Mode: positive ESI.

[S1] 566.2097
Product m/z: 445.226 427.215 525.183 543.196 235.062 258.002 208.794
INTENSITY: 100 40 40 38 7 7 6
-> Best ion formula, uncertain: C31H33O10+. What was isolated is the M+1 isotope of that ion. It comes off at 4.2 min.

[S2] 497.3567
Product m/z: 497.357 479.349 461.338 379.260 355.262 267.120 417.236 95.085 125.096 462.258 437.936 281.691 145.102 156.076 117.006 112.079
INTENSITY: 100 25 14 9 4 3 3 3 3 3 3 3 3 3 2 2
ann: [precursor] [C27H47N2O5+ (H2O lost)] [C27H45N2O4+ (2 H2O lost)] [C21H35N2O4+] [C24H35O2+] - - [C7H11+] [C8H13O+] - - - [C11H13+] - - -
-> Best ion formula, uncertain: C27H49N2O6+. This scan alone may not settle the call. Estimated probability 0.78. It comes off at 4.3 min.

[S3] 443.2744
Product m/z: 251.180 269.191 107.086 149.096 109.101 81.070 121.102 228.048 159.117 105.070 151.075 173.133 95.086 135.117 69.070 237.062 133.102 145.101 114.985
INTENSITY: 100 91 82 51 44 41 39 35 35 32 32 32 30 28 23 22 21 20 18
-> Small ions: 173.133 C13H17+, 159.117 C12H15+, 149.096 C10H13O+, 145.101 C11H13+, 135.117 C10H15+, 133.102 C10H13+, 121.102 C9H13+, 109.101 C8H13+, 107.086 C8H11+, 105.070 C8H9+, 95.086 C7H11+, 81.070 C6H9+, 69.070 C5H9+. No confident formula. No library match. It comes off at 5.1 min.

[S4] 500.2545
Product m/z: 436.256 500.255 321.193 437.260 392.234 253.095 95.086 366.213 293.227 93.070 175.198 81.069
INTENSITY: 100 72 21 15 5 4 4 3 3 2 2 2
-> Candidate ion formulas, none certain: C25H39N3NaO4S+, score 0.13. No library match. It comes off at 4.9 min.

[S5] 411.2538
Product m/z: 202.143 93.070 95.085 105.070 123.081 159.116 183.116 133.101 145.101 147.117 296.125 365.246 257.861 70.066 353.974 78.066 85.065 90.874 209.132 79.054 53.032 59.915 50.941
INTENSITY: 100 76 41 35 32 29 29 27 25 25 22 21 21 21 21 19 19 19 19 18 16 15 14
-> Small ions: 159.116 C12H15+, 147.117 C11H15+, 145.101 C11H13+, 133.101 C10H13+, 123.081 C8H11O+, 105.070 C8H9+, 95.085 C7H11+, 93.070 C7H9+, 85.065 C5H9O+, 79.054 C6H7+, 70.066 C4H8N+. Often a marker: 70.066 (proline immonium); isomers are possible. No confident formula. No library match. It comes off at 4.1 min.

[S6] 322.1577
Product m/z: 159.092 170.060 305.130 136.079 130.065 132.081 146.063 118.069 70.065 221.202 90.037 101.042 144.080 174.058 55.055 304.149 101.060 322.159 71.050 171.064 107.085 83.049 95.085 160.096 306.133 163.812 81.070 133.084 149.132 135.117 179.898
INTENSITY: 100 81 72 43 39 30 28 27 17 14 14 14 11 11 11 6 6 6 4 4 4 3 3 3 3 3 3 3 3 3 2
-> Small ions: 159.092 C10H11N2+, 144.080 C10H10N+, 132.081 C9H10N+, 130.065 C9H8N+, 101.060 C5H9O2+, 70.065 C4H8N+, 55.055 C4H7+. Often a marker: 159.092 (tryptophan immonium), 130.065 (indole methylene), 70.065 (proline immonium); isomers are possible. No confident formula. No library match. It comes off at 4.9 min.

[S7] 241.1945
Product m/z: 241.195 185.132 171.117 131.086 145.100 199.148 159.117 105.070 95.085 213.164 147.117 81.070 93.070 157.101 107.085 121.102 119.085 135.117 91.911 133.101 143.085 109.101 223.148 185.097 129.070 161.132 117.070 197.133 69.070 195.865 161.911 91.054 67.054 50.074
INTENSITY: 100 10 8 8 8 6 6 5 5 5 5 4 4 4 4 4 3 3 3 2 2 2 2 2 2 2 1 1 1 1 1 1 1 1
ann: [precursor] [C14H17+ (C4H8 lost)] [C13H15+ (C5H10 lost)] [C10H11+] [C11H13+ (C7H12 lost)] [C15H19+ (C3H6 lost)] [C12H15+ (C6H10 lost)] [C8H9+] [C7H11+] [C16H21+ (C2H4 lost)] [C11H15+ (C7H10 lost)] [C6H9+] [C7H9+] [C12H13+ (C6H12 lost)] [C8H11+] [C9H13+] [C9H11+] [C10H15+] - [C10H13+] [C11H11+ (C7H14 lost)] [C8H13+] - - [C10H9+] [C12H17+ (C6H8 lost)] [C9H9+] - [C5H9+] - - [C7H7+] [C5H7+] -
-> Ion C18H25+, likely [M+H-2H2O]+ of C18H28O2; structure open. Estimated probability 0.81. It comes off at 4.3 min.
Chance of each structure: 19 norandrosterone, CC12CCC3C4CCC(O)CC4CCC3C1CCC2=O as [M+H-2H2O]+ 26% | CC1=C2CCC3C4=C(CCC3C2CC1)CC(O)CC4 as [M+H-H2O]+ 8% | CC12CCC3C4=C(CCCC4)CCC3C1CCC2=O as [M+H-H2O]+ 3% | other 63%

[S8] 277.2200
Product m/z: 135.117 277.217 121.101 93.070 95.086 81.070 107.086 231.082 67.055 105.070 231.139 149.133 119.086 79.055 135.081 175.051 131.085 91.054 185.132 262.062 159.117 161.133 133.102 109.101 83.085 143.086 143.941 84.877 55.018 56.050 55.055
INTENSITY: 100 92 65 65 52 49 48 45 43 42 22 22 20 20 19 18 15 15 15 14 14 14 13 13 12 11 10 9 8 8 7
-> Small ions: 67.055 C5H7+, 55.055 C4H7+, 55.018 C3H3O+. No confident formula. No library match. It comes off at 3.4 min.

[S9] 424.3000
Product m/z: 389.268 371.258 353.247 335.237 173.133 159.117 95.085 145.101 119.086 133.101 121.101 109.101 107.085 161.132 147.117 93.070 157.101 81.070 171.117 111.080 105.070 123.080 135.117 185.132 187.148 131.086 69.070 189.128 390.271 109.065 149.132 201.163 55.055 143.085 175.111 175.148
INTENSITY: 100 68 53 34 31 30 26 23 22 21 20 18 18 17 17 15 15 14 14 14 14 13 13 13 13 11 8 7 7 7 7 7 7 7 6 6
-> Small ions: 173.133 C13H17+, 171.117 C13H15+, 161.132 C12H17+, 159.117 C12H15+, 157.101 C12H13+, 149.132 C11H17+, 147.117 C11H15+, 145.101 C11H13+, 143.085 C11H11+, 135.117 C10H15+, 133.101 C10H13+, 131.086 C10H11+, 123.080 C8H11O+, 121.101 C9H13+, 119.086 C9H11+, 111.080 C7H11O+, 109.101 C8H13+, 107.085 C8H11+, 105.070 C8H9+, 95.085 C7H11+, 93.070 C7H9+, 81.070 C6H9+, 69.070 C5H9+, 55.055 C4H7+. No confident formula. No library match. It comes off at 4.9 min.

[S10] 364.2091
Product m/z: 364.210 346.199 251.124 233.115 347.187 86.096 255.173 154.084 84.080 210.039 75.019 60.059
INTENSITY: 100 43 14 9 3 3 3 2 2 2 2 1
ann: [precursor] [C18H29NNaO4+ (H2O lost)] [C12H20NaO4+] [C12H18NaO3+] - [C5H12N+] [C16H24NaO+] [C6H13NNaO2+] [C5H10N+] - - -
-> Ion C18H31NNaO5+, likely [M+Na]+ of C18H31NO5; structure open. Estimated probability 0.80. It comes off at 3.3 min.

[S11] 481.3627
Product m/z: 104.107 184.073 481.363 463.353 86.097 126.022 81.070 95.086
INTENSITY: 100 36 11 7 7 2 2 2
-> Small ions: 104.107 C5H14NO+, 86.097 C5H12N+. Often a marker: 104.107 (choline); isomers are possible. No confident formula. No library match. It comes off at 4.6 min.

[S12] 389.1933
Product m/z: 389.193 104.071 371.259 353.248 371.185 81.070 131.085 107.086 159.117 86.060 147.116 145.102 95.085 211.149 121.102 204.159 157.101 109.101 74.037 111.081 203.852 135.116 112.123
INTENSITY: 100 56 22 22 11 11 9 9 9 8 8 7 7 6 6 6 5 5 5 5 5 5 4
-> Ion C20H30NaO6+, likely [M+Na]+ of C20H30O6; structure open. It comes off at 3.9 min.

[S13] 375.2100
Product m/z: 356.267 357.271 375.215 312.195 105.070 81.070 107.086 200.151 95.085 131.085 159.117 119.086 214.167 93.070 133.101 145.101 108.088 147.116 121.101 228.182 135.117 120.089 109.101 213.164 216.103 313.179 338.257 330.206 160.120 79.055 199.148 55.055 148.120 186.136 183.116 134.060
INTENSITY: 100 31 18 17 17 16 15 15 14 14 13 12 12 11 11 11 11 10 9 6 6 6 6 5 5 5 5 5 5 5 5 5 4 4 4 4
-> Small ions: 159.117 C12H15+, 147.116 C11H15+, 145.101 C11H13+, 135.117 C10H15+, 133.101 C10H13+, 131.085 C10H11+, 121.101 C9H13+, 119.086 C9H11+, 109.101 C8H13+, 107.086 C8H11+, 105.070 C8H9+, 95.085 C7H11+, 93.070 C7H9+, 81.070 C6H9+. No confident formula. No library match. It comes off at 4.2 min.

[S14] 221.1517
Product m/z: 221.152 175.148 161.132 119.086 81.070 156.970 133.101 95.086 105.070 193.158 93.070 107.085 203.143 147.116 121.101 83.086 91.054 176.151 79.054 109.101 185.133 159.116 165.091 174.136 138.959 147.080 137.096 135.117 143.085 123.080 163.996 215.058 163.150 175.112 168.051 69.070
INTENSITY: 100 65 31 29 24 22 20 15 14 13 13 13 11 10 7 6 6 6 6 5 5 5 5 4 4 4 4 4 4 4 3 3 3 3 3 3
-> Small ions: 161.132 C12H17+, 159.116 C12H15+, 147.116 C11H15+, 133.101 C10H13+, 123.080 C8H11O+, 121.101 C9H13+, 109.101 C8H13+, 107.085 C8H11+, 105.070 C8H9+, 95.086 C7H11+, 93.070 C7H9+, 91.054 C7H7+, 83.086 C6H11+, 81.070 C6H9+. No confident formula. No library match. It comes off at 5.0 min.

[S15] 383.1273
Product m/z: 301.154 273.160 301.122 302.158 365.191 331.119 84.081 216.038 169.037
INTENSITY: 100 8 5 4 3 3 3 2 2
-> Candidate ion formulas, none certain: C17H23N2O6S+, score 0.24. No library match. It comes off at 3.8 min.

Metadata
Sample origin: Mus musculus
MS platform: Q Exactive
Sample metadata: extract: methanol-water (1:1); latitude and longitude as deposited: 42.06 N, 87.67 W; treatment: BBS (control); time: surgery; material: stool; strain: C57BL/6N; sleep: ad libitum; method: C18 reverse phase, positive mode, Q Exactive
Data set: ONR Primary - Stool
